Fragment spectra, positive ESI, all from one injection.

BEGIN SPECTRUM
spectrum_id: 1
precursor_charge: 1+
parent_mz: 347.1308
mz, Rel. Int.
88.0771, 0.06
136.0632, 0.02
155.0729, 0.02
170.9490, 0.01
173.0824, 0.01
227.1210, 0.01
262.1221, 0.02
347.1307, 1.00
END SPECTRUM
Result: Tentative composition C13H24NaO9+. This ion alone may not settle the call. Elutes at 121 s.

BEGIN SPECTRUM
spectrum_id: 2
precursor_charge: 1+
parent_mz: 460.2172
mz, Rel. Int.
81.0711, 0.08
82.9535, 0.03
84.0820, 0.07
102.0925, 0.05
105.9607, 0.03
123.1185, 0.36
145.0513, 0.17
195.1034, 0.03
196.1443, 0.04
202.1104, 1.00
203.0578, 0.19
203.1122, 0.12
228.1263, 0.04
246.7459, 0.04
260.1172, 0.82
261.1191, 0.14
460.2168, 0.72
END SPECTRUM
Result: Low-mass fragments fit 123.1185 C9H15+, 84.0820 C5H10N+, 81.0711 C6H9+. No confident formula. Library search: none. Elutes at 121 s.

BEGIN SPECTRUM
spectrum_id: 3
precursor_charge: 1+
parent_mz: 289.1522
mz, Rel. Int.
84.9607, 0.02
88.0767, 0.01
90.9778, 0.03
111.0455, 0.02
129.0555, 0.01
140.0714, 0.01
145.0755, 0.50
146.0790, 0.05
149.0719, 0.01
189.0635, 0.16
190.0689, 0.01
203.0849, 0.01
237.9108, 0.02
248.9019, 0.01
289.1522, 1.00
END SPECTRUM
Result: Tentative composition C14H22N2NaO3+. (p = 0.69). Elutes at 121 s.
Assigned peaks: m/z 289.1522 C14H22N2NaO3+ (precursor) | m/z 189.0635 C8H10N2NaO2+ loss of C6H12O | m/z 145.0755 C9H9N2+ loss of C5H13NaO3 | m/z 90.9778 C3NaO2+ loss of C11H22N2O

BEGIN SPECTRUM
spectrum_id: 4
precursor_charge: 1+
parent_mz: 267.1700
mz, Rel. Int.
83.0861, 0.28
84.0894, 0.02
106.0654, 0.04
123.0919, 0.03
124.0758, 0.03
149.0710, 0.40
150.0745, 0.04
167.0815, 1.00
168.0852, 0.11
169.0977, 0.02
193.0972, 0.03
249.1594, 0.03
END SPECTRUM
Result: Tentative composition C14H23N2O3+. (p = 0.86). Elutes at 122 s.
Assigned peaks: m/z 167.0815 C8H11N2O2+ loss of C6H12O | m/z 149.0710 C8H9N2O+ loss of C6H14O2 | m/z 83.0861 C6H11+ loss of C8H12N2O3

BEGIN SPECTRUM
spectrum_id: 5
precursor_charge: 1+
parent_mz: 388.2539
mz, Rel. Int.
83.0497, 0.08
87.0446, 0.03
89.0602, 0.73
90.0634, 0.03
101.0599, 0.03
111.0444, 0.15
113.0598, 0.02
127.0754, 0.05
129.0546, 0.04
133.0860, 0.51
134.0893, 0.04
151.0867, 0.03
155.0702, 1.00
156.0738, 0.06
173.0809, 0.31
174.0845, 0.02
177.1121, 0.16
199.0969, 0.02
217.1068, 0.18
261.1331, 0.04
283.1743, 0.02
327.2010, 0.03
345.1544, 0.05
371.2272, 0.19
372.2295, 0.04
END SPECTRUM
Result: Tentatively Octaethylene glycol, OCCOCCOCCOCCOCCOCCOCCOCCO (C16H34O9, [M+NH4]+). (p = 0.54). Elutes at 123 s.
Candidates for C16H34O9 [M+NH4]+, with the chance of each: 54% Octaethylene glycol, OCCOCCOCCOCCOCCOCCOCCOCCO | 46% none of these
Assigned peaks: m/z 371.2272 C16H35O9+ loss of NH3 | m/z 177.1121 C8H17O4+ | m/z 129.0546 C6H9O3+ | m/z 127.0754 C7H11O2+ | m/z 111.0444 C6H7O2+ | m/z 89.0602 C4H9O2+ | m/z 83.0497 C5H7O+

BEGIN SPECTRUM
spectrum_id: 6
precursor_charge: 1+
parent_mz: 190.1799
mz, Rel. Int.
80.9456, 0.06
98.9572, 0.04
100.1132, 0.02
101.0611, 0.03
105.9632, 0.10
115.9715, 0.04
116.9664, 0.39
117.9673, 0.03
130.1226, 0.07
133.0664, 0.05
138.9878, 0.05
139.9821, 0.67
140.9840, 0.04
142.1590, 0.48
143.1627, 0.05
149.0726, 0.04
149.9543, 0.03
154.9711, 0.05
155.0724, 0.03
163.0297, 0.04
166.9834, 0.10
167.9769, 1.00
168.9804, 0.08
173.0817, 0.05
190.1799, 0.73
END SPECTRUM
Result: Likely formula C10H23NO2 ([M+H]+, ion C10H24NO2+). Some main peaks are unassigned, so the spectrum may be mixed. Elutes at 124 s.

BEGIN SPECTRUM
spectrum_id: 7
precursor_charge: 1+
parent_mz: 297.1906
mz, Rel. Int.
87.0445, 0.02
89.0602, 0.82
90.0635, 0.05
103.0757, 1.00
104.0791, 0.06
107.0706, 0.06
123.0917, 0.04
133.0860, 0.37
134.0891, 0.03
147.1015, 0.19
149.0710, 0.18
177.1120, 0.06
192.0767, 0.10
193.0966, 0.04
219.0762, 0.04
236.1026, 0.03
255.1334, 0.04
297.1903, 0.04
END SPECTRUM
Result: [M+H]+ of C13H28O7; a weak lead is hexaethylene glycol monomethyl ether, COCCOCCOCCOCCOCCOCCO or something close to it. (p = 0.52). Elutes at 125 s.
Candidates for C13H28O7 [M+H]+, with the chance of each: 45% hexaethylene glycol monomethyl ether, COCCOCCOCCOCCOCCOCCO | 55% none of these
Assigned peaks: m/z 297.1903 C13H29O7+ (precursor) | m/z 177.1120 C8H17O4+ loss of C5H12O3 | m/z 147.1015 C7H15O3+ loss of C6H14O4 | m/z 107.0706 C4H11O3+ loss of C9H18O4 | m/z 103.0757 C5H11O2+ loss of C8H18O5 | m/z 89.0602 C4H9O2+

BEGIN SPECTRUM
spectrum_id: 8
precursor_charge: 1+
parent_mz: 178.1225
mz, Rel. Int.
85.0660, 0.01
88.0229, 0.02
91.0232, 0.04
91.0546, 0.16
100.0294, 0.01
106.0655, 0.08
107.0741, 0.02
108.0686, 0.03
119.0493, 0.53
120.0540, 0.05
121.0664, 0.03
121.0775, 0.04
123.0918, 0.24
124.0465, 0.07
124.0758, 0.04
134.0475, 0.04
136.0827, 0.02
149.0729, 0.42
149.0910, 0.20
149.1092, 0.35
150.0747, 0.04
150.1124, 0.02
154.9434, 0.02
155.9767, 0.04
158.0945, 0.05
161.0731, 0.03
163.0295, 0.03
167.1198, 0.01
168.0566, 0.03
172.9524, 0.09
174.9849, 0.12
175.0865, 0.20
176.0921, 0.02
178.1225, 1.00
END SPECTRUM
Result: Tentative composition C11H16NO+. Elutes at 125 s.

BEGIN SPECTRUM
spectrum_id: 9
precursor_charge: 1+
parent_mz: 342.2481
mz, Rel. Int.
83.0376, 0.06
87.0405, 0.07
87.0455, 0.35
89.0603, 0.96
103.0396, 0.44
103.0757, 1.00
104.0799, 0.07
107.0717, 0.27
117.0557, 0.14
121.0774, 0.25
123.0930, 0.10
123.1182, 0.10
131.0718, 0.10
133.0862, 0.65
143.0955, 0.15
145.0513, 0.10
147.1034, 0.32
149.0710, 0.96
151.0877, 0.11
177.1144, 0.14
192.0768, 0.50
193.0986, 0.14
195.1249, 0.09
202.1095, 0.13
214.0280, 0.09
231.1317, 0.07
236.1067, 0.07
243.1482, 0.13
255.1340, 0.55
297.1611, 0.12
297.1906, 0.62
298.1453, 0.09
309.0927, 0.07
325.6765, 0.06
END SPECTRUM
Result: Likely formula C15H32O7 ([M+NH4]+, ion C15H36NO7+). A better scan would help confirm this. (p = 0.75). Elutes at 127 s.
Assigned peaks: m/z 297.1906 C13H29O7+ loss of C2H7N | m/z 195.1249 C8H19O5+ loss of C7H17NO2 | m/z 147.1034 C7H15O3+ loss of C8H21NO4 | m/z 145.0513 C6H9O4+ loss of C9H27NO3 | m/z 131.0718 C6H11O3+ | m/z 123.1182 C9H15+ | m/z 117.0557 C5H9O3+ | m/z 107.0717 C4H11O3+ | m/z 103.0757 C5H11O2+ | m/z 103.0396 C4H7O3+ | m/z 89.0603 C4H9O2+ | m/z 87.0455 C4H7O2+

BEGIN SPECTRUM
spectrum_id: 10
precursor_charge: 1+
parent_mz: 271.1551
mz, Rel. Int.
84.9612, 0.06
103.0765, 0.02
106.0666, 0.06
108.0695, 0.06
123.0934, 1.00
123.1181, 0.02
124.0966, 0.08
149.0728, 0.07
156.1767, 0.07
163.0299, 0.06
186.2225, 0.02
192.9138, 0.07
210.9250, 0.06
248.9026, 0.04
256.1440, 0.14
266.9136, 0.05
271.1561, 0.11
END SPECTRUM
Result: Tentative composition C15H19N4O+. (p = 0.54). Elutes at 127 s.
Candidates for C15H18N4O [M+H]+, with the chance of each: 23% 1,3-bis(5-amino-2-methylphenyl)urea, Cc1ccc(N)cc1NC(=O)Nc1cc(N)ccc1C | 7% 1,3-bis(3-amino-4-methylphenyl)urea, Cc1ccc(NC(=O)Nc2ccc(C)c(N)c2)cc1N | 70% none of these
Assigned peaks: m/z 271.1561 C15H19N4O+ (precursor) | m/z 149.0728 C8H9N2O+ loss of C7H10N2 | m/z 123.0934 C7H11N2+ loss of C8H8N2O | m/z 106.0666 C7H8N+ loss of C8H11N3O

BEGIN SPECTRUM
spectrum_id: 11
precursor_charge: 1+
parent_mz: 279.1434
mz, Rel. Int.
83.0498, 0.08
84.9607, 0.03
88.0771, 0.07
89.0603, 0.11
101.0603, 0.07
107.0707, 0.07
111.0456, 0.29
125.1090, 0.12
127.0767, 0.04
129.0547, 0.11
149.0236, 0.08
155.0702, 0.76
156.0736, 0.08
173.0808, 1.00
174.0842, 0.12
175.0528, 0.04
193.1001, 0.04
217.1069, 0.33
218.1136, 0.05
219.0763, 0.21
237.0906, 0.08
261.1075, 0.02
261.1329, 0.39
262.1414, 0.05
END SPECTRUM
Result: [M+H]+ of C12H22O7; a weak lead is O=C(CCCCC(=O)OCCOCCO)OCCO or something close to it. Likely class: Fatty Acyls. (p = 0.52). Elutes at 128 s.
Candidates for C12H22O7 [M+H]+, with the chance of each: 27% O=C(CCCCC(=O)OCCOCCO)OCCO | 3% 6-[2-[2-(2-hydroxyethoxy)ethoxy]ethoxy]-6-oxohexanoic acid, O=C(O)CCCCC(=O)OCCOCCOCCO | 70% none of these
Assigned peaks: m/z 261.1329 C12H21O6+ loss of H2O | m/z 217.1069 C10H17O5+ loss of C2H6O2 | m/z 149.0236 C8H5O3+ loss of C4H18O4 | m/z 129.0547 C6H9O3+ loss of C6H14O4 | m/z 127.0767 C7H11O2+ loss of C5H12O5 | m/z 111.0456 C6H7O2+ loss of C6H16O5 | m/z 107.0707 C4H11O3+ loss of C8H12O4 | m/z 101.0603 C5H9O2+ loss of C7H14O5 | m/z 89.0603 C4H9O2+ loss of C8H14O5 | m/z 83.0498 C5H7O+ loss of C7H16O6

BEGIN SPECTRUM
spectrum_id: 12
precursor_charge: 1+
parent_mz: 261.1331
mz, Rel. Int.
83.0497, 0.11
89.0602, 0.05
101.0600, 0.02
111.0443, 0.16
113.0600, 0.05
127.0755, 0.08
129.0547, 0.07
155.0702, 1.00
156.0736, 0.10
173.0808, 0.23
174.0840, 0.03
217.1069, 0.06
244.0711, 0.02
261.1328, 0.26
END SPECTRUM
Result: Likely magnesium adduct ion: MgC12H19N3O2+. (p = 0.65). Elutes at 128 s.

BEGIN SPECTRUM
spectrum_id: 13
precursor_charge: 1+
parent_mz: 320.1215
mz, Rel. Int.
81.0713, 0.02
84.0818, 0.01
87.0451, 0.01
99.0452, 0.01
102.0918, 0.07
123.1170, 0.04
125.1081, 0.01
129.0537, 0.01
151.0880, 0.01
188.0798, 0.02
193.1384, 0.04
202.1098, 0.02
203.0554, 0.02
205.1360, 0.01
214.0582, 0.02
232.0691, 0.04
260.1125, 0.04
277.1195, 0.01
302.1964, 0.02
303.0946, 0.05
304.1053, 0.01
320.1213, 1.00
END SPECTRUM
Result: Likely formula C13H19N3O5 ([M+Na]+, ion C13H19N3NaO5+). A better scan would help confirm this. (p = 0.81). Elutes at 128 s.
Assigned peaks: m/z 320.1213 C13H19N3NaO5+ (precursor) | m/z 303.0946 C13H16N2NaO5+ loss of NH3 | m/z 232.0691 C9H11N3NaO3+ loss of C4H8O2 | m/z 214.0582 C9H9N3NaO2+ loss of C4H10O3 | m/z 188.0798 C8H11N3NaO+ loss of C5H8O4 | m/z 151.0880 C8H11N2O+ loss of C5H8NNaO4 | m/z 125.1081 C7H13N2+ loss of C6H6NNaO5 | m/z 123.1170 C9H15+ loss of C4H4N3NaO5 | m/z 102.0918 C5H12NO+ | m/z 99.0452 C5H7O2+ | m/z 87.0451 C4H7O2+ | m/z 84.0818 C5H10N+ | m/z 81.0713 C6H9+

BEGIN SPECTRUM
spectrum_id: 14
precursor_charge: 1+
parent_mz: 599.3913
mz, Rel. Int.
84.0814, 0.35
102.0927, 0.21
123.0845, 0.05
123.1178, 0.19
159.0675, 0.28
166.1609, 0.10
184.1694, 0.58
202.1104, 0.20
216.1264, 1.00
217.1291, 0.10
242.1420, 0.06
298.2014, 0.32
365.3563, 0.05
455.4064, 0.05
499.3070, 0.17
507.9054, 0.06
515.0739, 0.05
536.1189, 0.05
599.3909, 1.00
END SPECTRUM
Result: Tentative composition C31H55N2O9+. (p = 0.67). Elutes at 130 s.
Assigned peaks: m/z 599.3909 C31H55N2O9+ (precursor) | m/z 455.4064 C28H55O4+ loss of C3N2O5 | m/z 365.3563 C23H45N2O+ | m/z 298.2014 C16H28NO4+ | m/z 184.1694 C11H22NO+ | m/z 166.1609 C11H20N+ | m/z 123.1178 C9H15+ | m/z 102.0927 C5H12NO+ | m/z 84.0814 C5H10N+

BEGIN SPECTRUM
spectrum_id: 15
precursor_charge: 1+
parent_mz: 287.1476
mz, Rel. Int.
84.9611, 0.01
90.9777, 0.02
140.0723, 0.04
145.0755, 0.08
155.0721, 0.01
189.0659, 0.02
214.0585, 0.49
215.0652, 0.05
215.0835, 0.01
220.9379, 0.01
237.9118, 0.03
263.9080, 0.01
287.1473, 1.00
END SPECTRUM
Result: Tentative composition C13H20N4NaO2+. This ion alone may not settle the call. (p = 0.70). Elutes at 131 s.
Assigned peaks: m/z 287.1473 C13H20N4NaO2+ (precursor) | m/z 214.0585 C9H9N3NaO2+ loss of C4H11N | m/z 145.0755 C9H9N2+ loss of C4H11N2NaO2 | m/z 140.0723 C7H10NO2+ loss of C6H10N3Na

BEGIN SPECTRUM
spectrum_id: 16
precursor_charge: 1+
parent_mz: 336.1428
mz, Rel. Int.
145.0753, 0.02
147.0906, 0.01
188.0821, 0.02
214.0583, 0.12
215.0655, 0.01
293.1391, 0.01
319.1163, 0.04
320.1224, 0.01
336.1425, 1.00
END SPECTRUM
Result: Likely formula C16H19N5O2 ([M+Na]+, ion C16H19N5NaO2+). (p = 0.88). Elutes at 131 s.
Assigned peaks: m/z 336.1425 C16H19N5NaO2+ (precursor) | m/z 319.1163 C16H16N4NaO2+ loss of NH3 | m/z 293.1391 C15H18N4NaO+ loss of HNCO | m/z 214.0583 C9H9N3NaO2+ loss of C7H10N2 | m/z 188.0821 C10H10N3O+ loss of C6H9N2NaO

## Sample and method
Source: Homo sapiens
Instrument: Q Exactive
Preparation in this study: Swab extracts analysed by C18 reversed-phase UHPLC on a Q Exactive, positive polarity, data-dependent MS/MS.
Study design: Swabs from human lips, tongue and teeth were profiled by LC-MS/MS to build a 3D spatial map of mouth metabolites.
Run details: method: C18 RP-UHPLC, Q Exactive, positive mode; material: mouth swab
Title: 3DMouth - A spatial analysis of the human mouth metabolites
Keywords: Human, Swab, Mouth, Teeth
Repository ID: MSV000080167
